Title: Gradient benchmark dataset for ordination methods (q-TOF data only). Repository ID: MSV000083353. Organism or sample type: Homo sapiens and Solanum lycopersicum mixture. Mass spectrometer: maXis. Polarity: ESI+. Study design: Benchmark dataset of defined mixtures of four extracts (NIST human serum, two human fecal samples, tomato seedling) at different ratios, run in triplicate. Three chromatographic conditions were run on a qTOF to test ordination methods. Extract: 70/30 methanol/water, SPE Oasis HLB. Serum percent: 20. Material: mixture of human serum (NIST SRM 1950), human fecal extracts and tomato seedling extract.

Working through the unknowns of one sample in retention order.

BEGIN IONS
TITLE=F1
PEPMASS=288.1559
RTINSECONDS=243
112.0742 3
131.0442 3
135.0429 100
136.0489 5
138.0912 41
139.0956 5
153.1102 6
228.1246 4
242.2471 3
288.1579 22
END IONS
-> Best ion formula, uncertain: C15H23NNaO3+. This scan alone may not settle the call. (p = 0.64)

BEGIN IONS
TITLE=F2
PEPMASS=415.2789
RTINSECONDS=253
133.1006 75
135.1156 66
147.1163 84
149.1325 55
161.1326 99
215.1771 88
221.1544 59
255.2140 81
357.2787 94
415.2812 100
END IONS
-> Likely ChenoDeoxyCholic acid, CC(CCC(=O)O)C1CCC2C3C(O)CC4CC(O)CCC4(C)C3CCC12C or a close isomer (C24H40O4, [M+Na]+). (p = 0.72).
Structure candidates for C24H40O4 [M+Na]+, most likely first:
  ChenoDeoxyCholic acid, CC(CCC(=O)O)C1CCC2C3C(O)CC4CC(O)CCC4(C)C3CCC12C (0.13)
  Deoxycholic acid, CC(CCC(=O)O)C1CCC2C3CCC4CC(O)CCC4(C)C3CC(O)C12C (0.09)
  Hyodeoxycholic acid, CC(CCC(=O)O)C1CCC2C3CC(O)C4CC(O)CCC4(C)C3CCC12C (0.04)
  none of these (0.74)

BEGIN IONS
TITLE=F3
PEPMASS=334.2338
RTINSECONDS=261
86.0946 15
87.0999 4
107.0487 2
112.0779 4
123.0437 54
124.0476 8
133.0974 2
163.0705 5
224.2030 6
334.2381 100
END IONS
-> Best ion formula, uncertain: C20H32NO3+. This scan alone may not settle the call. (p = 0.87)
